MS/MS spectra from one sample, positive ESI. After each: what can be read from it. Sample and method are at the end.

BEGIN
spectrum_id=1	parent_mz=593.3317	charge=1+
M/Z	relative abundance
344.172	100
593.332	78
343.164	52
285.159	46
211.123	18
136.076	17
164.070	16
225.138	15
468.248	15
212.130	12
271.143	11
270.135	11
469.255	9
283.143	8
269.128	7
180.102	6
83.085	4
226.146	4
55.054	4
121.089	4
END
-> Ion C33H45N4O6+, likely [M+H]+ of C33H44N4O6; structure open. Class: Tetrapyrroles and derivatives. RT = 289 s.
Peak formulas, by exact mass: 593.332 = C33H45N4O6+ (precursor) | 468.248 = C26H34N3O5+ (C7H11NO lost) | 344.172 = C19H24N2O4+• | 343.164 = C19H23N2O4+ | 285.159 = C17H21N2O2+ | 283.143 = C17H19N2O2+ | 271.143 = C16H19N2O2+ | 270.135 = C16H18N2O2+• | 269.128 = C16H17N2O2+ | 225.138 = C15H17N2+ | 212.130 = C14H16N2+• | 211.123 = C14H15N2+ | 180.102 = C10H14NO2+ | 164.070 = C9H10NO2+ | 136.076 = C8H10NO+ | 83.085 = C6H11+
Candidates for C33H44N4O6 [M+H]+, with the chance of each: CCC1=C(C)C(CC2=NC(=Cc3[nH]c(CC4NC(=O)C(C)C4CC)c(C)c3CCC(=O)O)C(CCC(=O)O)=C2C)NC1=O (in silico), p=0.17 | not listed, p=0.83

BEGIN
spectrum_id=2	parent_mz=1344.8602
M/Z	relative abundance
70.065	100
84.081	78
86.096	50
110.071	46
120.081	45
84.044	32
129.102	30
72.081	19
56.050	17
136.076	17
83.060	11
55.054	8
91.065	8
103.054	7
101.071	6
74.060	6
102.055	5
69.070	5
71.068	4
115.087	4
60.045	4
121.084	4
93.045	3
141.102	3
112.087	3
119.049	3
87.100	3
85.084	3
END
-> By mass alone: 136.076 C8H10NO+, 129.102 C6H13N2O+, 120.081 C8H10N+, 110.071 C5H8N3+, 103.054 C8H7+, 102.055 C4H8NO2+, 101.071 C4H9N2O+, 86.096 C5H12N+, 84.081 C5H10N+, 84.044 C4H6NO+, 83.060 C4H7N2+, 74.060 C3H8NO+, 72.081 C4H10N+, 70.065 C4H8N+, 56.050 C3H6N+, 55.054 C4H7+. Often a marker: 136.076 (tyrosine immonium), 120.081 (phenylalanine immonium), 110.071 (histidine immonium); isomers are possible. RT = 292 s

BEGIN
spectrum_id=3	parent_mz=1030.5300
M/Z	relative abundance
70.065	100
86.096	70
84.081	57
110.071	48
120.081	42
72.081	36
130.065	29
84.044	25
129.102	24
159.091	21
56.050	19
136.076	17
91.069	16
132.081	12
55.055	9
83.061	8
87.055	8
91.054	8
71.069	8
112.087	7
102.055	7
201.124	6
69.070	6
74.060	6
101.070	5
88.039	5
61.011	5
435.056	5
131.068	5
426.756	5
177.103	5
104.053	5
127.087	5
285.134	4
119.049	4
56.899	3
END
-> By mass alone: 159.091 C10H11N2+, 136.076 C8H10NO+, 132.081 C9H10N+, 130.065 C9H8N+, 129.102 C6H13N2O+, 120.081 C8H10N+, 110.071 C5H8N3+, 102.055 C4H8NO2+, 101.070 C4H9N2O+, 91.054 C7H7+, 88.039 C3H6NO2+, 87.055 C3H7N2O+, 86.096 C5H12N+, 84.081 C5H10N+, 84.044 C4H6NO+, 83.061 C4H7N2+, 74.060 C3H8NO+, 72.081 C4H10N+, 70.065 C4H8N+, 69.070 C5H9+, 56.050 C3H6N+, 55.055 C4H7+. Often a marker: 159.091 (tryptophan immonium), 136.076 (tyrosine immonium), 130.065 (indole methylene); isomers are possible. RT = 292 s

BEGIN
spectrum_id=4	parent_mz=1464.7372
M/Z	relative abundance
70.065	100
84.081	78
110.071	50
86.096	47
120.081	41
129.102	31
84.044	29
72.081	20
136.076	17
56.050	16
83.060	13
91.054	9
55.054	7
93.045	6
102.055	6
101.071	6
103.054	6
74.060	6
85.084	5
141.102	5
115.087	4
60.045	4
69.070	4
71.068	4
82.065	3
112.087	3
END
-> By mass alone: 136.076 C8H10NO+, 129.102 C6H13N2O+, 120.081 C8H10N+, 110.071 C5H8N3+, 103.054 C8H7+, 102.055 C4H8NO2+, 101.071 C4H9N2O+, 93.045 C5H5N2+, 91.054 C7H7+, 86.096 C5H12N+, 84.081 C5H10N+, 84.044 C4H6NO+, 83.060 C4H7N2+, 74.060 C3H8NO+, 72.081 C4H10N+, 70.065 C4H8N+, 56.050 C3H6N+, 55.054 C4H7+. Often a marker: 136.076 (tyrosine immonium), 120.081 (phenylalanine immonium), 110.071 (histidine immonium); isomers are possible. RT = 292 s

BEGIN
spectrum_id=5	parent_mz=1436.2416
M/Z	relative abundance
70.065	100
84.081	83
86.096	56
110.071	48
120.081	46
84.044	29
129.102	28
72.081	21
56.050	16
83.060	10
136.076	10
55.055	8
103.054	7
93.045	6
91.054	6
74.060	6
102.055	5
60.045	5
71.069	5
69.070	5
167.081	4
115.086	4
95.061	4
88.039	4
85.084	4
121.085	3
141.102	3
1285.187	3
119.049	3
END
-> By mass alone: 136.076 C8H10NO+, 129.102 C6H13N2O+, 120.081 C8H10N+, 110.071 C5H8N3+, 103.054 C8H7+, 102.055 C4H8NO2+, 93.045 C5H5N2+, 91.054 C7H7+, 86.096 C5H12N+, 84.081 C5H10N+, 84.044 C4H6NO+, 83.060 C4H7N2+, 74.060 C3H8NO+, 72.081 C4H10N+, 70.065 C4H8N+, 60.045 C2H6NO+, 56.050 C3H6N+, 55.055 C4H7+. Often a marker: 120.081 (phenylalanine immonium), 110.071 (histidine immonium), 86.096 (leucine or isoleucine immonium); isomers are possible. RT = 293 s

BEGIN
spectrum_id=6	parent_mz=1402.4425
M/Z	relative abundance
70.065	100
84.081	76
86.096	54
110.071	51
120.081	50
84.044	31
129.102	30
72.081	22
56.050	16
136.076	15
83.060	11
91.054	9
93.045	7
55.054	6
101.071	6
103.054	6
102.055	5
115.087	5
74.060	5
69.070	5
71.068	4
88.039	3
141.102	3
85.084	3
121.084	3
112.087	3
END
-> By mass alone: 136.076 C8H10NO+, 129.102 C6H13N2O+, 120.081 C8H10N+, 110.071 C5H8N3+, 103.054 C8H7+, 102.055 C4H8NO2+, 101.071 C4H9N2O+, 93.045 C5H5N2+, 91.054 C7H7+, 86.096 C5H12N+, 84.081 C5H10N+, 84.044 C4H6NO+, 83.060 C4H7N2+, 72.081 C4H10N+, 70.065 C4H8N+, 56.050 C3H6N+, 55.054 C4H7+. Often a marker: 136.076 (tyrosine immonium), 120.081 (phenylalanine immonium), 110.071 (histidine immonium); isomers are possible. RT = 293 s

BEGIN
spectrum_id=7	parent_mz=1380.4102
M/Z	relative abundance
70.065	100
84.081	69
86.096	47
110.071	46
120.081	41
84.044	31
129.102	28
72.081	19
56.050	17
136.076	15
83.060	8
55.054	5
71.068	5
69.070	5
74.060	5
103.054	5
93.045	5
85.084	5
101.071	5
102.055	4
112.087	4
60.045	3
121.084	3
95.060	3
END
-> By mass alone: 136.076 C8H10NO+, 129.102 C6H13N2O+, 120.081 C8H10N+, 110.071 C5H8N3+, 86.096 C5H12N+, 84.081 C5H10N+, 84.044 C4H6NO+, 83.060 C4H7N2+, 74.060 C3H8NO+, 72.081 C4H10N+, 70.065 C4H8N+, 69.070 C5H9+, 56.050 C3H6N+, 55.054 C4H7+. Often a marker: 136.076 (tyrosine immonium), 120.081 (phenylalanine immonium), 110.071 (histidine immonium); isomers are possible. RT = 293 s

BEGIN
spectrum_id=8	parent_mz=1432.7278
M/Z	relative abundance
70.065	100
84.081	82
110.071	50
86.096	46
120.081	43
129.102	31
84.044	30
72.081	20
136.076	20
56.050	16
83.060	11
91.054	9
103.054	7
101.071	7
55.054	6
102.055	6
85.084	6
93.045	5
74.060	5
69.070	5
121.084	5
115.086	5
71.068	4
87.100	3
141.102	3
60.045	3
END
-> By mass alone: 136.076 C8H10NO+, 129.102 C6H13N2O+, 120.081 C8H10N+, 110.071 C5H8N3+, 103.054 C8H7+, 102.055 C4H8NO2+, 101.071 C4H9N2O+, 93.045 C5H5N2+, 91.054 C7H7+, 86.096 C5H12N+, 84.081 C5H10N+, 84.044 C4H6NO+, 83.060 C4H7N2+, 74.060 C3H8NO+, 72.081 C4H10N+, 70.065 C4H8N+, 56.050 C3H6N+, 55.054 C4H7+. Often a marker: 136.076 (tyrosine immonium), 120.081 (phenylalanine immonium), 110.071 (histidine immonium); isomers are possible. RT = 293 s

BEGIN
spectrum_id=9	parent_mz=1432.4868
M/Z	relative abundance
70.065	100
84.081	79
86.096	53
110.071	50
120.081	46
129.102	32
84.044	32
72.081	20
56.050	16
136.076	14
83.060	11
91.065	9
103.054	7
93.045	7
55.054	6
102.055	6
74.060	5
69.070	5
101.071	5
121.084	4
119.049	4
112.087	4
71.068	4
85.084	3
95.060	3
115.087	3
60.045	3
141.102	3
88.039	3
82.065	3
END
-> By mass alone: 136.076 C8H10NO+, 129.102 C6H13N2O+, 120.081 C8H10N+, 110.071 C5H8N3+, 103.054 C8H7+, 102.055 C4H8NO2+, 93.045 C5H5N2+, 86.096 C5H12N+, 84.081 C5H10N+, 84.044 C4H6NO+, 83.060 C4H7N2+, 74.060 C3H8NO+, 72.081 C4H10N+, 70.065 C4H8N+, 56.050 C3H6N+, 55.054 C4H7+. Often a marker: 120.081 (phenylalanine immonium), 110.071 (histidine immonium), 86.096 (leucine or isoleucine immonium); isomers are possible. RT = 293 s

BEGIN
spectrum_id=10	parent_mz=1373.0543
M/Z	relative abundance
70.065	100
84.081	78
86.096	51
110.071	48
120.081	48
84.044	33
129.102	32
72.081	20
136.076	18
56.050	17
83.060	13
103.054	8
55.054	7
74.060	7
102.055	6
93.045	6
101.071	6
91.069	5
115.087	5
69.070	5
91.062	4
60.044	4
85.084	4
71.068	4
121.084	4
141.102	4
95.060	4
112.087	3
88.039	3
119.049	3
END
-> By mass alone: 136.076 C8H10NO+, 129.102 C6H13N2O+, 120.081 C8H10N+, 110.071 C5H8N3+, 103.054 C8H7+, 102.055 C4H8NO2+, 101.071 C4H9N2O+, 93.045 C5H5N2+, 86.096 C5H12N+, 84.081 C5H10N+, 84.044 C4H6NO+, 83.060 C4H7N2+, 74.060 C3H8NO+, 72.081 C4H10N+, 70.065 C4H8N+, 56.050 C3H6N+, 55.054 C4H7+. Often a marker: 136.076 (tyrosine immonium), 120.081 (phenylalanine immonium), 110.071 (histidine immonium); isomers are possible. RT = 294 s

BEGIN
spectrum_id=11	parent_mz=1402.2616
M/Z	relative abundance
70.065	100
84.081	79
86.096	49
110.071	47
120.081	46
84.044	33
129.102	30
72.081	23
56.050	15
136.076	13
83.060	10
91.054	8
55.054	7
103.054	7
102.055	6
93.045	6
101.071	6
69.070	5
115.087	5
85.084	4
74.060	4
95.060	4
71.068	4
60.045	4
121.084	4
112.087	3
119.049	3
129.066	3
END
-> By mass alone: 136.076 C8H10NO+, 129.102 C6H13N2O+, 120.081 C8H10N+, 110.071 C5H8N3+, 103.054 C8H7+, 102.055 C4H8NO2+, 101.071 C4H9N2O+, 93.045 C5H5N2+, 91.054 C7H7+, 86.096 C5H12N+, 84.081 C5H10N+, 84.044 C4H6NO+, 83.060 C4H7N2+, 72.081 C4H10N+, 70.065 C4H8N+, 56.050 C3H6N+, 55.054 C4H7+. Often a marker: 120.081 (phenylalanine immonium), 110.071 (histidine immonium), 86.096 (leucine or isoleucine immonium); isomers are possible. RT = 294 s

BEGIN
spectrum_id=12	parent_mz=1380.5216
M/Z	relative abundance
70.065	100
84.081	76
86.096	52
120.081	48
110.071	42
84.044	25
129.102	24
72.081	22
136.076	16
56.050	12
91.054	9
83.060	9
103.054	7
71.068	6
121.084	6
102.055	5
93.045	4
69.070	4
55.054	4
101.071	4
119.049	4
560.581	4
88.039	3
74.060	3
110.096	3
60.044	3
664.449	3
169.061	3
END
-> By mass alone: 136.076 C8H10NO+, 129.102 C6H13N2O+, 120.081 C8H10N+, 110.071 C5H8N3+, 103.054 C8H7+, 91.054 C7H7+, 86.096 C5H12N+, 84.081 C5H10N+, 84.044 C4H6NO+, 83.060 C4H7N2+, 72.081 C4H10N+, 70.065 C4H8N+, 56.050 C3H6N+. Often a marker: 136.076 (tyrosine immonium), 120.081 (phenylalanine immonium), 110.071 (histidine immonium); isomers are possible. RT = 295 s

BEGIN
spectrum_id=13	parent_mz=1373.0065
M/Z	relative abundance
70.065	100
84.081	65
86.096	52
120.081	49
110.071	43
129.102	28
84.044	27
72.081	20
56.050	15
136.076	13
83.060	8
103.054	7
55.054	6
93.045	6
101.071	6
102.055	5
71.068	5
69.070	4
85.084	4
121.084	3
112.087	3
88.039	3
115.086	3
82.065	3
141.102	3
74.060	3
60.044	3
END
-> By mass alone: 136.076 C8H10NO+, 129.102 C6H13N2O+, 120.081 C8H10N+, 110.071 C5H8N3+, 103.054 C8H7+, 102.055 C4H8NO2+, 101.071 C4H9N2O+, 93.045 C5H5N2+, 86.096 C5H12N+, 84.081 C5H10N+, 84.044 C4H6NO+, 83.060 C4H7N2+, 72.081 C4H10N+, 70.065 C4H8N+, 56.050 C3H6N+, 55.054 C4H7+. Often a marker: 120.081 (phenylalanine immonium), 110.071 (histidine immonium), 86.096 (leucine or isoleucine immonium); isomers are possible. RT = 295 s

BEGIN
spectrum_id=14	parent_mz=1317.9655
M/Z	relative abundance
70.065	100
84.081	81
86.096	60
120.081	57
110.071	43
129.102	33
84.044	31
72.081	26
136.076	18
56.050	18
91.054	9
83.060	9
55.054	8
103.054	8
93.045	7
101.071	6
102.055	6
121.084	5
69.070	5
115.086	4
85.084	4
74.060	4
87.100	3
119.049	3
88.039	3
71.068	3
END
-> By mass alone: 136.076 C8H10NO+, 129.102 C6H13N2O+, 120.081 C8H10N+, 110.071 C5H8N3+, 103.054 C8H7+, 102.055 C4H8NO2+, 101.071 C4H9N2O+, 93.045 C5H5N2+, 91.054 C7H7+, 86.096 C5H12N+, 84.081 C5H10N+, 84.044 C4H6NO+, 83.060 C4H7N2+, 72.081 C4H10N+, 70.065 C4H8N+, 69.070 C5H9+, 56.050 C3H6N+, 55.054 C4H7+. Often a marker: 136.076 (tyrosine immonium), 120.081 (phenylalanine immonium), 110.071 (histidine immonium); isomers are possible. RT = 295 s

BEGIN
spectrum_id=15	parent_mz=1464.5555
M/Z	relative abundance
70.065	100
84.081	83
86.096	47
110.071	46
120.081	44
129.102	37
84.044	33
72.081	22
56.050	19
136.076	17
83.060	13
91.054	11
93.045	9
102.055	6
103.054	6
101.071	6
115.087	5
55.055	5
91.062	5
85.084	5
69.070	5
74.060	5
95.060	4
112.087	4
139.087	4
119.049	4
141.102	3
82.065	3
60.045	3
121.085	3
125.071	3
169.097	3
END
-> By mass alone: 136.076 C8H10NO+, 129.102 C6H13N2O+, 120.081 C8H10N+, 115.087 C5H11N2O+, 110.071 C5H8N3+, 103.054 C8H7+, 102.055 C4H8NO2+, 101.071 C4H9N2O+, 93.045 C5H5N2+, 91.054 C7H7+, 86.096 C5H12N+, 84.081 C5H10N+, 84.044 C4H6NO+, 83.060 C4H7N2+, 72.081 C4H10N+, 70.065 C4H8N+, 69.070 C5H9+, 56.050 C3H6N+, 55.055 C4H7+. Often a marker: 136.076 (tyrosine immonium), 120.081 (phenylalanine immonium), 110.071 (histidine immonium); isomers are possible. RT = 295 s

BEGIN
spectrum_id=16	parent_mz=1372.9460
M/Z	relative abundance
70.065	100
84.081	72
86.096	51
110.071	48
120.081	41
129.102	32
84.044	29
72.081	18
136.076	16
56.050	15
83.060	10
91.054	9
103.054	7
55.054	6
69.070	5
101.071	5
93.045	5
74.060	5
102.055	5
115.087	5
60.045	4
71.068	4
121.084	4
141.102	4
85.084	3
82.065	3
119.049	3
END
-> By mass alone: 136.076 C8H10NO+, 129.102 C6H13N2O+, 120.081 C8H10N+, 110.071 C5H8N3+, 103.054 C8H7+, 101.071 C4H9N2O+, 91.054 C7H7+, 86.096 C5H12N+, 84.081 C5H10N+, 84.044 C4H6NO+, 83.060 C4H7N2+, 72.081 C4H10N+, 70.065 C4H8N+, 69.070 C5H9+, 56.050 C3H6N+, 55.054 C4H7+. Often a marker: 136.076 (tyrosine immonium), 120.081 (phenylalanine immonium), 110.071 (histidine immonium); isomers are possible. RT = 295 s

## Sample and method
Organism or sample type: Mus musculus
MS platform: Q Exactive
Preparation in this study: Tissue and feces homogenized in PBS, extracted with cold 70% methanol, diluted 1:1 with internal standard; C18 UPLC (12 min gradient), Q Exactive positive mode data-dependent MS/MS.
Extract: 70% methanol
Material: cecum
Genotype: wild type
Data set: BAAT knockout mouse metabolome
Repository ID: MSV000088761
